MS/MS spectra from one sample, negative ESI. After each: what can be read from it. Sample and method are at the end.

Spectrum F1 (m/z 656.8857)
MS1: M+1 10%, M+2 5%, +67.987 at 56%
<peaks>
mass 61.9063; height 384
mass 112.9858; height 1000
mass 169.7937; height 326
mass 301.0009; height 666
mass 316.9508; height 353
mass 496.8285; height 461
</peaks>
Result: Likely inorganic or metal-containing ion. Elutes at 528 s. CE 40.

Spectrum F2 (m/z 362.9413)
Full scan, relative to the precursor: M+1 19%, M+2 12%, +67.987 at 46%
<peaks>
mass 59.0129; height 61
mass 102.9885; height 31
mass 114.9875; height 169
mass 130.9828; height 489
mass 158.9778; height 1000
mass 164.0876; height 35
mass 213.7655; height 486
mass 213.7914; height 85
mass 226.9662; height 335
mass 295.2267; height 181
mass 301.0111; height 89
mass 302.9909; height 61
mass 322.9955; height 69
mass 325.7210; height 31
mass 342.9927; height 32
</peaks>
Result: Likely inorganic or metal-containing ion. Elutes at 528 s. CE 40.

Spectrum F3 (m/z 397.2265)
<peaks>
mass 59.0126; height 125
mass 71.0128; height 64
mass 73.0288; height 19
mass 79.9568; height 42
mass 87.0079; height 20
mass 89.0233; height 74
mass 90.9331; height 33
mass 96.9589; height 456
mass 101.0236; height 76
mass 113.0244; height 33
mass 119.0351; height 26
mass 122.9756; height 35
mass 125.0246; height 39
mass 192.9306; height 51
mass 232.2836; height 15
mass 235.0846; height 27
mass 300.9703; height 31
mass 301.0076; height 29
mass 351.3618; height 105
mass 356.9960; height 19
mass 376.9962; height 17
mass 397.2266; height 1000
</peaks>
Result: Unassigned. The spectrum may be mixed. Elutes at 530 s. CE 40.

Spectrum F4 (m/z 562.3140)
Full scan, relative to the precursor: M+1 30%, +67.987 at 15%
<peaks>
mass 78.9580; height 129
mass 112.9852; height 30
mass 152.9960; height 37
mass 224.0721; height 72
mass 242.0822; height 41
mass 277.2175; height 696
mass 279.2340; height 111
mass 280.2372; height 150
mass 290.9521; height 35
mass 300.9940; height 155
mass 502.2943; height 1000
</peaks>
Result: Ion formula probably C27H49NO9P-. This scan alone may not settle the call. Elutes at 528 s. CE 40.

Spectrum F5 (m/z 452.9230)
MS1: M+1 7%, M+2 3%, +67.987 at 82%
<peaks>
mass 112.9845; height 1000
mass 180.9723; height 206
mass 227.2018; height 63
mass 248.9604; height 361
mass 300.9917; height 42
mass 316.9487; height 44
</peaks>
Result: Likely inorganic or metal-containing ion. Elutes at 528 s. CE 40.

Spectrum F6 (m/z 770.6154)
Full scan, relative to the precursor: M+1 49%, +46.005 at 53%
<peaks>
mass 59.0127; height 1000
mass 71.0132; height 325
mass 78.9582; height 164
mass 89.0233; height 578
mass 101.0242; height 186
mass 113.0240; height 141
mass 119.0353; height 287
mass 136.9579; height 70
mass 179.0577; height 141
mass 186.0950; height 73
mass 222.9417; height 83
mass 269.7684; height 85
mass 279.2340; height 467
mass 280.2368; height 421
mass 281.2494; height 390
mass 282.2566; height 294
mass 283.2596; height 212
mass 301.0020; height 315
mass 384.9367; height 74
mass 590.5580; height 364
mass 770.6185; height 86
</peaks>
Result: Probably HexCer 38:1;O3, C44H85NO9, as [M-H]-. This scan alone may not settle the call. Elutes at 529 s. CE 40.
Peak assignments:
770.6185 = C44H84NO9- (precursor)
179.0577 = C9H9NO3-•
113.0240 = C5H5O3-
101.0242 = C4H5O3-
89.0233 = C3H5O3-
71.0132 = C3H3O2-
59.0127 = C2H3O2-

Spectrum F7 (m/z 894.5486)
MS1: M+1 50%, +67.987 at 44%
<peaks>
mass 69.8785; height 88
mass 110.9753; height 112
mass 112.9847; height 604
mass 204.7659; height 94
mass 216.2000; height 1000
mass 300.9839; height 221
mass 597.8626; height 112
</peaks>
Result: Ion formula probably C46H82NNaO12P-. This ion alone may not settle the call. Elutes at 530 s. CE 40.
Peak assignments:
112.9847 = C2H2NaO4-

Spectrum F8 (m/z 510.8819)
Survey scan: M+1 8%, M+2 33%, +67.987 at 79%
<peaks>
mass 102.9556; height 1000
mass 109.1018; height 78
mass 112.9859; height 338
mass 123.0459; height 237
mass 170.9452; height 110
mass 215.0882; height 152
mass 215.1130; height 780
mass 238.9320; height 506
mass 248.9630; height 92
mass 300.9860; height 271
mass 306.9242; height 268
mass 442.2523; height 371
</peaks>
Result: Likely inorganic or metal-containing ion. This scan alone may not settle the call. Elutes at 528 s. CE 40.

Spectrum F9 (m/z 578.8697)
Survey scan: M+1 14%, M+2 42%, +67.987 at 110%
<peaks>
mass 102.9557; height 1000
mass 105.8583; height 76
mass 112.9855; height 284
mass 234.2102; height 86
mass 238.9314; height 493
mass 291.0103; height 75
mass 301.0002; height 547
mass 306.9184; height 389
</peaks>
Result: Likely inorganic or metal-containing ion. Elutes at 528 s. CE 40.

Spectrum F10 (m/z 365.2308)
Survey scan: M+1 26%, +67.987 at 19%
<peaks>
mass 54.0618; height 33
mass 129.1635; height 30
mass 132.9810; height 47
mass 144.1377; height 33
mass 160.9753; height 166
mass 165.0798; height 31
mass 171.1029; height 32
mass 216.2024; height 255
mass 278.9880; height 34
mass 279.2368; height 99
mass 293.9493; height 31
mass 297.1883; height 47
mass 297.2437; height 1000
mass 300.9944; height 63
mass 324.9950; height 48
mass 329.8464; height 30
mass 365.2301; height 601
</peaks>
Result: Composition C19H34NaO5-; not identified further. This ion alone may not settle the call. Elutes at 528 s. CE 40.

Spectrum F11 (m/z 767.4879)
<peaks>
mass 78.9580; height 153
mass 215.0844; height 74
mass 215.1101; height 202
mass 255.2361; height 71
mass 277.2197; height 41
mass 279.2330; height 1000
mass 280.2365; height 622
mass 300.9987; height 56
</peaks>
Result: Composition C42H72O10P-; not identified further. The spectrum may be mixed. Elutes at 530 s. CE 40.

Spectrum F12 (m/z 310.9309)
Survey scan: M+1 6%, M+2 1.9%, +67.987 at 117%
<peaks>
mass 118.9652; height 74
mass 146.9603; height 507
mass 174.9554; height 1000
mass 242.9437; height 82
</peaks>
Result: Likely inorganic or metal-containing ion. Elutes at 529 s. CE 40.

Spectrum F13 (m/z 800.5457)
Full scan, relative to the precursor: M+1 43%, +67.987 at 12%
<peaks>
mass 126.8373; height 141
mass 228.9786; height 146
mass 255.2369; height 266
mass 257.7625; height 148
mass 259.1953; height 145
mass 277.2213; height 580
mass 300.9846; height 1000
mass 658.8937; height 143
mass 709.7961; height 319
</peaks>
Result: Ion formula probably C43H79NO10P-. Some main peaks are unassigned, so the spectrum may be mixed. Elutes at 527 s. CE 40.

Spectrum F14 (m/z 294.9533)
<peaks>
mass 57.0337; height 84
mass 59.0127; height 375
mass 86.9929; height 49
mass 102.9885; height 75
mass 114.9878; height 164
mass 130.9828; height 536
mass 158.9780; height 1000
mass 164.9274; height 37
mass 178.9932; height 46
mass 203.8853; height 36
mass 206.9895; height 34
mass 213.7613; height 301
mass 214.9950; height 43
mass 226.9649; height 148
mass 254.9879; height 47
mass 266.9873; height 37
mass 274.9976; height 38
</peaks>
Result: Likely inorganic or metal-containing ion. The spectrum may be mixed. Elutes at 528 s. CE 40.

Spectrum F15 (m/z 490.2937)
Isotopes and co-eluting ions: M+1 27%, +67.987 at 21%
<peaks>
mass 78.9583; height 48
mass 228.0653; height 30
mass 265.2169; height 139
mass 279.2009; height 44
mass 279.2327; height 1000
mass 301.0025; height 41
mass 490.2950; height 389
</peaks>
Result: Composition C24H45NO7P-; not identified further. This scan alone may not settle the call. Elutes at 530 s. CE 40.

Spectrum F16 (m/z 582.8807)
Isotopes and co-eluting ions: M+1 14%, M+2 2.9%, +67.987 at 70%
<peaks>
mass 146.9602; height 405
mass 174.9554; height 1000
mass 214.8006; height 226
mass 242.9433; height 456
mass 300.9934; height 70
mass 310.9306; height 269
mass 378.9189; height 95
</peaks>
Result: Likely inorganic or metal-containing ion. Elutes at 529 s. CE 40.

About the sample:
Organism: Triticum aestivum
Mass spectrometer: Thermo Q Exactive HF-X Orbitrap
Extract: 80% methanol
Strain: Zhengmai 7698
Method: negative polarity, C18
Material: grain
Run details: cultivar: ZM7698; sample source: wheat grains
Data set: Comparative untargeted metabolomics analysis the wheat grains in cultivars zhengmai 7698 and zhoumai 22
